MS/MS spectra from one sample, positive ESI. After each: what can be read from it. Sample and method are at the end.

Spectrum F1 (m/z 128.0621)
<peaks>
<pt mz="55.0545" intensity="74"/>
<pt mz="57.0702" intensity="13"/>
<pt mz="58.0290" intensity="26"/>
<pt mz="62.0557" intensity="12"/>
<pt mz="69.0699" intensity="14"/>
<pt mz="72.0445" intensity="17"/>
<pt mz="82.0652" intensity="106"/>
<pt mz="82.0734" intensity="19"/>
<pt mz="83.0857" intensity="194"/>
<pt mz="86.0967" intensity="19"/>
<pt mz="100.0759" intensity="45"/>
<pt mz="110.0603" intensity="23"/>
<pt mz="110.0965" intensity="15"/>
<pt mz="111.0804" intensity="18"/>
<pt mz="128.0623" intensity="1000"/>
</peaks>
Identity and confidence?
Formula: undetermined. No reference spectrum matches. Retention 0.2 min.

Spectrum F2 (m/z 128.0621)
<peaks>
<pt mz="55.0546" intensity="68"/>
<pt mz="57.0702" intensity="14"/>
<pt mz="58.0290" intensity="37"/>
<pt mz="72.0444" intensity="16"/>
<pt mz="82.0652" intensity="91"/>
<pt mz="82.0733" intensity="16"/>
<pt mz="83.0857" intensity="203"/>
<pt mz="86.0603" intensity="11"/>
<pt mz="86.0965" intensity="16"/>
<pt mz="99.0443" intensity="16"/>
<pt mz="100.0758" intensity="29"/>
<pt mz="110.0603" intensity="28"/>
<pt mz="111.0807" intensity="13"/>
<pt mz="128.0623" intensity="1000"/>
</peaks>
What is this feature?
Formula: undetermined. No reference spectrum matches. Retention 0.8 min.

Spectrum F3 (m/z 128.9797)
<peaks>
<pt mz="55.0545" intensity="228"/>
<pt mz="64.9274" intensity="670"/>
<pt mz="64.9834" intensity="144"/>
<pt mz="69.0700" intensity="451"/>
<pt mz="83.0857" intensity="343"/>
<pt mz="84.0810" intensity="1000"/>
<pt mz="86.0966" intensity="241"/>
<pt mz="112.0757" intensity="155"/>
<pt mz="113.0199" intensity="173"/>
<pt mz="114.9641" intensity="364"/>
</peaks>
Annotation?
Formula: undetermined. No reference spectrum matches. Retention 1.7 min.

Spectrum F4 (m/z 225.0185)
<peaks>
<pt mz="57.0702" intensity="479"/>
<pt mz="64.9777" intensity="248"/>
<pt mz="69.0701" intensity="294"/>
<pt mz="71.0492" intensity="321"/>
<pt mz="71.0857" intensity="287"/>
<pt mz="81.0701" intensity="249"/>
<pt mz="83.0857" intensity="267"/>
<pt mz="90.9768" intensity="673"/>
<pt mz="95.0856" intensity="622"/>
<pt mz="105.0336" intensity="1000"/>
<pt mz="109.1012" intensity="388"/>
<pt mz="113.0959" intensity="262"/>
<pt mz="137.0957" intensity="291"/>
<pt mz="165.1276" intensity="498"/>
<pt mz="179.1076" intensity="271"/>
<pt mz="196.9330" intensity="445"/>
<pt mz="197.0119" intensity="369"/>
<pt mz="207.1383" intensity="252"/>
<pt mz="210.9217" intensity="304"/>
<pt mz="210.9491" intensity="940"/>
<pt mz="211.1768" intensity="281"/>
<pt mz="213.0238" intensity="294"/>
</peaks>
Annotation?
Formula: undetermined. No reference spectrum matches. Retention 1.7 min.

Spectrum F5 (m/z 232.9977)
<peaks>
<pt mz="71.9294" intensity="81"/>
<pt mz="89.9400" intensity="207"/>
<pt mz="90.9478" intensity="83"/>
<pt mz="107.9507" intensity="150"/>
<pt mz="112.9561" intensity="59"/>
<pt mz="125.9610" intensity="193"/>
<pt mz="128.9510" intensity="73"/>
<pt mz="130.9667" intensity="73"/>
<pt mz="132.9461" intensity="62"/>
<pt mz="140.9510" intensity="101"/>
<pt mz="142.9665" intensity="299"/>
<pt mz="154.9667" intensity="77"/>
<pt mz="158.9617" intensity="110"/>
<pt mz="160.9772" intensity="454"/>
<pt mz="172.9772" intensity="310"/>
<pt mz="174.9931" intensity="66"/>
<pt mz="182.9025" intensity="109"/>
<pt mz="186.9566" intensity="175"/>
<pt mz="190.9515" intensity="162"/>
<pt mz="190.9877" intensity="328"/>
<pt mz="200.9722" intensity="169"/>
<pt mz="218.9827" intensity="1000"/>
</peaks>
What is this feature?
Reads as inorganic or metal-containing ion. This scan alone may not settle the call. Confidence 0.70. Retention 1.8 min.

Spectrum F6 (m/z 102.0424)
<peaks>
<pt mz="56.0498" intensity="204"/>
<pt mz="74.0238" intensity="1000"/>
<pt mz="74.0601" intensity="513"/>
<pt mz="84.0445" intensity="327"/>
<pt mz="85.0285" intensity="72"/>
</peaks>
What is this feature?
By mass alone: 74.0238 C2H4NO2+, 56.0498 C3H6N+. Formula: undetermined. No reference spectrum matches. Retention 1.9 min.

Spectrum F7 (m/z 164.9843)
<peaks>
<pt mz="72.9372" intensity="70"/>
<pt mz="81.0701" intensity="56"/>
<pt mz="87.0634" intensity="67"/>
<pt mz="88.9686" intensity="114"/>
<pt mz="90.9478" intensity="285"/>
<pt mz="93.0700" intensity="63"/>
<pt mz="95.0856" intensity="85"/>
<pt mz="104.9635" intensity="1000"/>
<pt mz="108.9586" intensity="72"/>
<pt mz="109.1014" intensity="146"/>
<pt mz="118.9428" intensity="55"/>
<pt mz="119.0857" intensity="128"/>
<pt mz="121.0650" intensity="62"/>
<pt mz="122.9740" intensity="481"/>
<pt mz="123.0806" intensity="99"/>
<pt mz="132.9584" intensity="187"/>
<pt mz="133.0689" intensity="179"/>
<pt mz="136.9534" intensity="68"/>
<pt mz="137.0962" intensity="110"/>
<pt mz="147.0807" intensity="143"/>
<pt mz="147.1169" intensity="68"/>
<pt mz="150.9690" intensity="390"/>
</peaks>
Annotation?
Reads as iron adduct ion (FeC3H9O4+). Confidence 0.97. Retention 1.9 min.

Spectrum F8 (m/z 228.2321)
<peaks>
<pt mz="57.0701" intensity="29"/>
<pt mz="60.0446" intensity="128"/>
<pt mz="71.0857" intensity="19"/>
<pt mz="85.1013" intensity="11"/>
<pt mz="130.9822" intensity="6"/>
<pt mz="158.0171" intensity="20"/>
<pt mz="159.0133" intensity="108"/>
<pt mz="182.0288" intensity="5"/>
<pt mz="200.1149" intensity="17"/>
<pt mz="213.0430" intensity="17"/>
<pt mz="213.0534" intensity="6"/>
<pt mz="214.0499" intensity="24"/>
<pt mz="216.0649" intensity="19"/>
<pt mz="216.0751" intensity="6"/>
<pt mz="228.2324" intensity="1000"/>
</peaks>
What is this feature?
Ion C14H30NO+, likely [M+H]+ of C14H29NO; structure open. Retention 1.9 min.

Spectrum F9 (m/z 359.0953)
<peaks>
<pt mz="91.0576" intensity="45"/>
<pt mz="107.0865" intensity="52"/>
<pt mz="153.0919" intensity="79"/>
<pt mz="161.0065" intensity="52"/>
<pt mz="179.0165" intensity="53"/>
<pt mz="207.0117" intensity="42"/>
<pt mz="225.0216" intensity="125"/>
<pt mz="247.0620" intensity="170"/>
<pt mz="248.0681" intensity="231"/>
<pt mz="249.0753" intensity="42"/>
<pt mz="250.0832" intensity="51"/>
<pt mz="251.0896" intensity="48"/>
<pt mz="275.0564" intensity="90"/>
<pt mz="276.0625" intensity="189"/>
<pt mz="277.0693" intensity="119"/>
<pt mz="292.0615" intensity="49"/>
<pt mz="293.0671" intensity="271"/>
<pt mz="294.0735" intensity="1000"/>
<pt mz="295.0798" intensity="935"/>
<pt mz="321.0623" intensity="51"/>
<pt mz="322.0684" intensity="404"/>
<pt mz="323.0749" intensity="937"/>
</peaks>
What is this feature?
Mass differences fit 2 H2O to 323.0749, CH2O2 + H2O to 295.0798. By mass alone: 107.0865 C8H11+. Formula: undetermined. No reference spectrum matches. Retention 2.0 min.

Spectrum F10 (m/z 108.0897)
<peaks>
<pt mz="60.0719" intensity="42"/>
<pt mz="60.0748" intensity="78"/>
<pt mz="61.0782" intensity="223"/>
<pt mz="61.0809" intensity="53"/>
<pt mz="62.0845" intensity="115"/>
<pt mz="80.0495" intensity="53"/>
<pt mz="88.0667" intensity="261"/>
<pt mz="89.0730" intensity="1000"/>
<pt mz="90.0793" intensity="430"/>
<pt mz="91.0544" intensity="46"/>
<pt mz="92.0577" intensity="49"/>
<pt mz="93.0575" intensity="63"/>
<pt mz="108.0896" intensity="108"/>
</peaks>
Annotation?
Mass differences fit CH2O2 to 62.0845. Formula: undetermined. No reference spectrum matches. Retention 2.0 min.

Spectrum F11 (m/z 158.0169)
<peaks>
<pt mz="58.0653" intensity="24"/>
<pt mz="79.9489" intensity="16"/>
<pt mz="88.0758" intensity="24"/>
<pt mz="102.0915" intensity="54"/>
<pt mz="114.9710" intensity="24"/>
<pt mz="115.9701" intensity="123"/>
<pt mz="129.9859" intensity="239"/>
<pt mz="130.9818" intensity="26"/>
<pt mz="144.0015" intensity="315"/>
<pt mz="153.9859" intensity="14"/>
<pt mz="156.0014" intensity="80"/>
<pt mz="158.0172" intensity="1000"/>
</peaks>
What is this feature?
Reads as metal adduct ion. Confidence 0.65. Retention 2.2 min.

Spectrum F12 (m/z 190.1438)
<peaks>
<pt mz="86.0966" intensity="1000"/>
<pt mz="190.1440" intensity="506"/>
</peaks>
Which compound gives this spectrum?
Ion C9H20NO3+, likely [M+H]+ of C9H19NO3; structure open. Likely class: Carboxylic acids and derivatives. Confidence 0.72. Retention 2.4 min.
Chance of each structure for C9H19NO3 [M+H]+: 0.10 CC(C)CC(NC(C)CO)C(=O)O | 0.09 CCC(C)C(NC(C)CO)C(=O)O | 0.81 other
Peak assignments: m/z 190.1440 C9H20NO3+ precursor | m/z 86.0966 C5H12N+ (loss of C4H8O3)

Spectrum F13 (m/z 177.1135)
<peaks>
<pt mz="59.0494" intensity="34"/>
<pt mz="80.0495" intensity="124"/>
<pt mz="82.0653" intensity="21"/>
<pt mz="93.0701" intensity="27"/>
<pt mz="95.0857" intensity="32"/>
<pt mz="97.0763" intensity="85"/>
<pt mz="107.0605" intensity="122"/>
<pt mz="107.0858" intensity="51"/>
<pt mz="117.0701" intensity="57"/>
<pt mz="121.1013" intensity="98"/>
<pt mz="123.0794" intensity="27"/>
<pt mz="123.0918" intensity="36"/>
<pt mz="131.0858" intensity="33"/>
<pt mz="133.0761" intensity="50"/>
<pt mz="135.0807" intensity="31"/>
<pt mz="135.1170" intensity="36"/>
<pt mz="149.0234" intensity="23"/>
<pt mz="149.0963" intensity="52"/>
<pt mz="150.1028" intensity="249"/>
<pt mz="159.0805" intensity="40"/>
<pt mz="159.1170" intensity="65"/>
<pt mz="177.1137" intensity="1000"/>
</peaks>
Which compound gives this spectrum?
Ion C9H13N4+, likely [M+H]+ of C9H12N4; structure open. Confidence 0.80. Retention 2.7 min.
Chance of each structure for C9H12N4 [M+H]+: 0.37 2-[bis(1-cyanoethyl)amino]propanenitrile, CC(C#N)N(C(C)C#N)C(C)C#N | 0.63 other
Peak assignments: m/z 177.1137 C9H13N4+ precursor | m/z 159.0805 C9H9N3+• | m/z 150.1028 C8H12N3+ (loss of HCN) | m/z 133.0761 C8H9N2+ (loss of CH4N2) | m/z 123.0918 C7H11N2+ (loss of C2H2N2) | m/z 123.0794 C6H9N3+• | m/z 107.0605 C6H7N2+ (loss of C3H6N2) | m/z 97.0763 C5H9N2+ (loss of C4H4N2) | m/z 95.0857 C7H11+ (loss of C2H2N4) | m/z 93.0701 C7H9+ (loss of C2H4N4) | m/z 82.0653 C5H8N+ (loss of C4H5N3) | m/z 80.0495 C5H6N+ (loss of C4H7N3)

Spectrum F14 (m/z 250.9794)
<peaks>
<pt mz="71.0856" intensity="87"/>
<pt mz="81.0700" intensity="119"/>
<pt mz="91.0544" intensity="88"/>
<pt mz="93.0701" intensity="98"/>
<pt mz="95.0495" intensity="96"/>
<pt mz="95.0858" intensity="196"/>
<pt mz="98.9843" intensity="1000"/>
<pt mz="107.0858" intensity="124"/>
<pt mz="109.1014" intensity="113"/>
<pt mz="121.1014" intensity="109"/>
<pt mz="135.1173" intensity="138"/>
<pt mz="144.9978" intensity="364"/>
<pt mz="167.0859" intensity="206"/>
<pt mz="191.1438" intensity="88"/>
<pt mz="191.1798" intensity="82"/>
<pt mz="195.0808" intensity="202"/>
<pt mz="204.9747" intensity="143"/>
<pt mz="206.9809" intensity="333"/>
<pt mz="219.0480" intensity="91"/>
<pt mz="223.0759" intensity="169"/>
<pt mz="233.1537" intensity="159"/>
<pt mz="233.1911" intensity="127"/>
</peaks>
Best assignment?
Mass differences fit CH2O2 to 204.9747. Formula: undetermined. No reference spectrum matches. Retention 3.0 min.

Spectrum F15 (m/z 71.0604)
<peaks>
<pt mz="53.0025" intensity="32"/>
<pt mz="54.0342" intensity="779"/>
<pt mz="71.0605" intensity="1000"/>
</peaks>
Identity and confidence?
[M+H]+ of C3H6N2; a weak lead is Aminopropionitrile, N#CCCN or something close to it. Likely class: Organonitrogen compounds. Confidence 0.51. Retention 3.1 min.
Chance of each structure for C3H6N2 [M+H]+: 0.47 Aminopropionitrile, N#CCCN | 0.53 other
Peak assignments: m/z 71.0605 C3H7N2+ precursor | m/z 54.0342 C3H4N+ (loss of NH3)

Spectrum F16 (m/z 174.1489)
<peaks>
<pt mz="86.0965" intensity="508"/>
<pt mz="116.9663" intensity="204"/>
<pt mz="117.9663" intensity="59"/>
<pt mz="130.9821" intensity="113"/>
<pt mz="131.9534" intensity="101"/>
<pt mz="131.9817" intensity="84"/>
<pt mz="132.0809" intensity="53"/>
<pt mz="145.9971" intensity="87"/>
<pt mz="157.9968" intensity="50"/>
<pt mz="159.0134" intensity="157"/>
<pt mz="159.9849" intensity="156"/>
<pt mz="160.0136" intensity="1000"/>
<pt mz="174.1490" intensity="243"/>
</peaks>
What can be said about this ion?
Ion C9H20NO2+, likely [M+H]+ of C9H19NO2; structure open. Much of the strong signal is not assigned to this ion. Retention 3.6 min.

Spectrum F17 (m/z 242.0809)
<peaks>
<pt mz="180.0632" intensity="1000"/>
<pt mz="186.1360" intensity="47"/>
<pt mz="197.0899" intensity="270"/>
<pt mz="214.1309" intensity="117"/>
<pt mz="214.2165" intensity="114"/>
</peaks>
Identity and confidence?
Tentative formulas, best first: C7H17NO6P+ (60% of fragment height). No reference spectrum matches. Retention 4.1 min.

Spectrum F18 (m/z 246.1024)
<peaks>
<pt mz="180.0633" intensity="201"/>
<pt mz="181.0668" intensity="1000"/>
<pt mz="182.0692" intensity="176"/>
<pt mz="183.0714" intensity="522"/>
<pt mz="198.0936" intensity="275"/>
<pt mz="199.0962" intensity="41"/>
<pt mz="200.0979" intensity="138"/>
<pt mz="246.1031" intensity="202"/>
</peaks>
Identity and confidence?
Mass differences fit CH2O2 to 200.0979. Formula: undetermined. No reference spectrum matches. Retention 4.1 min.

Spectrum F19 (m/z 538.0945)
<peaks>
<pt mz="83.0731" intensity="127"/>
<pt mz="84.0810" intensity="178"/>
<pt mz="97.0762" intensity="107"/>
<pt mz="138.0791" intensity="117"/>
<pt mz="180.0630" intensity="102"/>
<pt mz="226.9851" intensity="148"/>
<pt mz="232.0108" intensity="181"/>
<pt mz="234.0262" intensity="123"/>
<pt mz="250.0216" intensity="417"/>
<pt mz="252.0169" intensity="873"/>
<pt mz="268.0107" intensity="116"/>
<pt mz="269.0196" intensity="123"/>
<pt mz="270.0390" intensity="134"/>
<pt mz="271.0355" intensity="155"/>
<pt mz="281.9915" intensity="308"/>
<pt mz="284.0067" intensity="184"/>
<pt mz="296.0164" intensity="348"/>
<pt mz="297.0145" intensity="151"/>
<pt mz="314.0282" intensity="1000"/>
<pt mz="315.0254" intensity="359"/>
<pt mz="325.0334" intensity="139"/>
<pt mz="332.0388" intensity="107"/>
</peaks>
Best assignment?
By mass alone: 97.0762 C5H9N2+, 84.0810 C5H10N+. Formula: undetermined. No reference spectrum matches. Retention 4.1 min.

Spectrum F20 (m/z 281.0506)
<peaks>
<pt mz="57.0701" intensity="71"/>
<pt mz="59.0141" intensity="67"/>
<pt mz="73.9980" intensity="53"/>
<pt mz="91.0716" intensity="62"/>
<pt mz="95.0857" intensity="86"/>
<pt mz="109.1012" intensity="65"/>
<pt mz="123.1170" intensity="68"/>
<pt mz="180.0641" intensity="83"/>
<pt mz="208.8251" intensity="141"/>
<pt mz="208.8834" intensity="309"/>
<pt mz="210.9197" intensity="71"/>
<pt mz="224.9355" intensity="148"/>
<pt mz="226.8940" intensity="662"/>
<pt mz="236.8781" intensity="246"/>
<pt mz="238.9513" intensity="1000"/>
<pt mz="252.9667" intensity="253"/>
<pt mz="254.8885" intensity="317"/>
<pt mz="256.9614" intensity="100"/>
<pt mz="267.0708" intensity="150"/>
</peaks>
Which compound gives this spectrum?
Tentative composition C8H13F3KN2O3+. Another ion of the same compound would help confirm this. Much of the strong signal is not assigned to this ion. Retention 4.2 min.

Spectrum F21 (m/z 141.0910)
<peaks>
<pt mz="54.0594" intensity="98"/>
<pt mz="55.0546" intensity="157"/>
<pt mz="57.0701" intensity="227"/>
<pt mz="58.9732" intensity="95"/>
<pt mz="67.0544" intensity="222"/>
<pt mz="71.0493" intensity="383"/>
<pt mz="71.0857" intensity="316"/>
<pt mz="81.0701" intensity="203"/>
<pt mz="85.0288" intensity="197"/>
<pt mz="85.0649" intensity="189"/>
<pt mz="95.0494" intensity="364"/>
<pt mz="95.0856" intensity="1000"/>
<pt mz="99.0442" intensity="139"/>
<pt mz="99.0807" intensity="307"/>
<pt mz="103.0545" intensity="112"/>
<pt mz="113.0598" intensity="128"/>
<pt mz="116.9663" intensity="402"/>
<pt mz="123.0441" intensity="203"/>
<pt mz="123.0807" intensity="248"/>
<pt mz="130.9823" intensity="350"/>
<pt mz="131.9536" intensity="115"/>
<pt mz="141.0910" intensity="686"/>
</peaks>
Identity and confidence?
Ion C8H13O2+, likely [M+H]+ of C8H12O2; structure open. Confidence 0.87. Retention 4.3 min.
Peak assignments: m/z 141.0910 C8H13O2+ precursor | m/z 123.0807 C8H11O+ (loss of H2O) | m/z 113.0598 C6H9O2+ (loss of C2H4) | m/z 99.0807 C6H11O+ (loss of C2H2O) | m/z 99.0442 C5H7O2+ (loss of C3H6) | m/z 95.0856 C7H11+ (loss of CH2O2) | m/z 95.0494 C6H7O+ (loss of C2H6O) | m/z 85.0649 C5H9O+ (loss of C3H4O) | m/z 85.0288 C4H5O2+ (loss of C4H8) | m/z 81.0701 C6H9+ (loss of C2H4O2) | m/z 71.0857 C5H11+ (loss of C3H2O2) | m/z 71.0493 C4H7O+ (loss of C4H6O) | m/z 67.0544 C5H7+ (loss of C3H6O2) | m/z 57.0701 C4H9+ (loss of C4H4O2) | m/z 55.0546 C4H7+ (loss of C4H6O2)

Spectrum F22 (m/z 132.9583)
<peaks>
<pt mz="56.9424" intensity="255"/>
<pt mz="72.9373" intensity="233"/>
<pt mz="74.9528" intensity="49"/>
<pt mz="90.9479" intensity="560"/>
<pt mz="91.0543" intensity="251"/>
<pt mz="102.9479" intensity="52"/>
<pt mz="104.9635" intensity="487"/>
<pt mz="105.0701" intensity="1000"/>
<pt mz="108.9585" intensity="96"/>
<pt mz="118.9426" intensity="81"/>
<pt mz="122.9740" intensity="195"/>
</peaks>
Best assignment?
Reads as inorganic or metal-containing ion. Confidence 0.80. Retention 6.6 min.

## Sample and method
Mass spectrometer: Q Exactive HF
Setting: river, Luxembourg monitoring
Method: LC-HRMS Q Exactive HF, positive mode
Material: river surface water
Extract: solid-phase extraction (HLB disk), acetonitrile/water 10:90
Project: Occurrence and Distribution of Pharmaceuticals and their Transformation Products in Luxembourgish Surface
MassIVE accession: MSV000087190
